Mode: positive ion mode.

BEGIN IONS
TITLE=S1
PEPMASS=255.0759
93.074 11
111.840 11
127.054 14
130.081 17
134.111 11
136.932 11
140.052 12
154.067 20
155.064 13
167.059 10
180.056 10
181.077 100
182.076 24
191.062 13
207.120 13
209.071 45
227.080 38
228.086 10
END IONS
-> Likely formula C14H10N2O3 ([M+H]+, ion C14H11N2O3+). (p = 0.73). Retention time: 5.0 min.
Peak assignments: m/z 227.080 C13H11N2O2+ (loss of CO) | m/z 209.071 C13H9N2O+ (loss of CH2O2) | m/z 181.077 C12H9N2+ (loss of C2H2O3) | m/z 167.059 C11H7N2+ (loss of C3H4O3) | m/z 127.054 C10H7+

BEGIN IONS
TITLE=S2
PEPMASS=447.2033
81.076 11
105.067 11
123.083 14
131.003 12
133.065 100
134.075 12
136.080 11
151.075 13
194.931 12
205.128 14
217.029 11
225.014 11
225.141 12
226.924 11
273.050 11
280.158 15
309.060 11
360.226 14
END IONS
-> Ion formula probably C24H31O8+. This scan alone may not settle the call. Much of the strong signal is not assigned to this ion. Retention time: 5.4 min.

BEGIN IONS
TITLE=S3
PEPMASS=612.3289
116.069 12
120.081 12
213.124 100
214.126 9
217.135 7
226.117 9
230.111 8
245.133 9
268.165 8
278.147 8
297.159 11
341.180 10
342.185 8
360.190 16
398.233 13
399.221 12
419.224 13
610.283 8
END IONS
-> Small ions: 120.081 C8H10N+, 116.069 C5H10NO2+. Retention time: 4.2 min.

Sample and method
Species: Stenotrophomonas maltophilia
Acquired on: maXis
Preparation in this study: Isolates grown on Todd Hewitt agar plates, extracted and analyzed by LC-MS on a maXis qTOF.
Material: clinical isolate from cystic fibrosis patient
Medium: Todd Hewitt agar
Study: CF Strains Todd Hewitt Agar
Repository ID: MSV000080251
